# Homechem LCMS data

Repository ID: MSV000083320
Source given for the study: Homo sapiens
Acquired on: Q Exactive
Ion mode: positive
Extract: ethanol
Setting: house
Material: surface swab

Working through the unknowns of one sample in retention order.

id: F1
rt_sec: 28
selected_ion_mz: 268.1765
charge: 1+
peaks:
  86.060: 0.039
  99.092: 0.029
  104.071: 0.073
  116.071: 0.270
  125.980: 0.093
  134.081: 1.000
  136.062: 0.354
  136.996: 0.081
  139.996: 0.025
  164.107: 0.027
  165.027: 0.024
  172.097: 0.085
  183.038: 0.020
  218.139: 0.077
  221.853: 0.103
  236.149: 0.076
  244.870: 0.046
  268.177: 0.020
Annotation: Low-mass fragments fit 136.062 C5H6N5+, 134.081 C5H12NO3+, 104.071 C4H10NO2+.

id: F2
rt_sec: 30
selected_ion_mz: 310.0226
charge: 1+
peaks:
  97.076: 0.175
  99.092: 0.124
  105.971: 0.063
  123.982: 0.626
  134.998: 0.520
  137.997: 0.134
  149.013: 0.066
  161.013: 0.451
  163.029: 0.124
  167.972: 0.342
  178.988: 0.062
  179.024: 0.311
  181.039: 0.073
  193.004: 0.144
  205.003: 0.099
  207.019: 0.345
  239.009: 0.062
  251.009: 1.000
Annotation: Probably not a sample metabolite as such: iron adduct ion, FeC8H16NO8+. Estimated probability 0.59.

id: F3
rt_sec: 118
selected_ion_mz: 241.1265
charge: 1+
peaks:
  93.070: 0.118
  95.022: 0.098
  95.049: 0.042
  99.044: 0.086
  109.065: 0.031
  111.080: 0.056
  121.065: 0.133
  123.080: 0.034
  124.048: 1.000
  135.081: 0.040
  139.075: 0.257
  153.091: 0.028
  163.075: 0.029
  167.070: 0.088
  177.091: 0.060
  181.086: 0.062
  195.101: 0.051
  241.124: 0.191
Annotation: Best ion formula, uncertain: C13H21O2S+. This spectrum alone may not be enough to confirm it.

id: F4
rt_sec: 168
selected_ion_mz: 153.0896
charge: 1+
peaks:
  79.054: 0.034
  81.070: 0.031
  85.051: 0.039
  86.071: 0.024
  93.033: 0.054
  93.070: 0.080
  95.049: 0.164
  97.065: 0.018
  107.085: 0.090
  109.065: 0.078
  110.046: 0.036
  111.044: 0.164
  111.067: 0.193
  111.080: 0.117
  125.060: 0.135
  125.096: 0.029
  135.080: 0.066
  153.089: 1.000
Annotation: Losses from the precursor: C2H2O to 111.080. Low-mass fragments fit 125.060 C7H9O2+, 111.080 C7H11O+, 111.067 C4H7N4+, 111.044 C6H7O2+, 109.065 C7H9O+, 107.085 C8H11+, 97.065 C6H9O+, 95.049 C6H7O+, 93.070 C7H9+, 93.033 C6H5O+, 86.071 C3H8N3+, 81.070 C6H9+, 79.054 C6H7+.

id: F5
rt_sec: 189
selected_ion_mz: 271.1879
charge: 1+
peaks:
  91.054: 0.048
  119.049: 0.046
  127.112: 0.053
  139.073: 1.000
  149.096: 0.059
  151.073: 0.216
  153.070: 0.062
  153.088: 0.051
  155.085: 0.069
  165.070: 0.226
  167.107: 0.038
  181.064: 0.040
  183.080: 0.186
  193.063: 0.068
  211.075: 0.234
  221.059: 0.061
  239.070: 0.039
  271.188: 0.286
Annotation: No confident match or formula.

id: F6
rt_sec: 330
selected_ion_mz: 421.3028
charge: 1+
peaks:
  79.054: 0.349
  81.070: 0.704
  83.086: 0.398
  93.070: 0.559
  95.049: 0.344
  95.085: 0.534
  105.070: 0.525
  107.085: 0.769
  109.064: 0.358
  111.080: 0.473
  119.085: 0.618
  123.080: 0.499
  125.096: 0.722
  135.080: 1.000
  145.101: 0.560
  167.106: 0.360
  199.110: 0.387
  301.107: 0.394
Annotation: Low-mass fragments fit 145.101 C11H13+, 123.080 C8H11O+, 119.085 C9H11+, 111.080 C7H11O+, 107.085 C8H11+, 105.070 C8H9+, 95.085 C7H11+, 95.049 C6H7O+, 93.070 C7H9+, 83.086 C6H11+, 81.070 C6H9+, 79.054 C6H7+.

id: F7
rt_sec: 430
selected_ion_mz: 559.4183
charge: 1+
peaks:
  87.044: 0.011
  103.075: 0.043  # C5H11O2+
  165.088: 1.000
  181.119: 0.534  # C9H18NaO2+
  253.177: 0.021
  303.143: 0.012
  325.234: 0.229  # C17H34NaO4+
  343.245: 0.019
Annotation: Best ion formula, uncertain: C29H60NaO8+. Another ion of the same compound would help confirm this. Estimated probability 0.68.
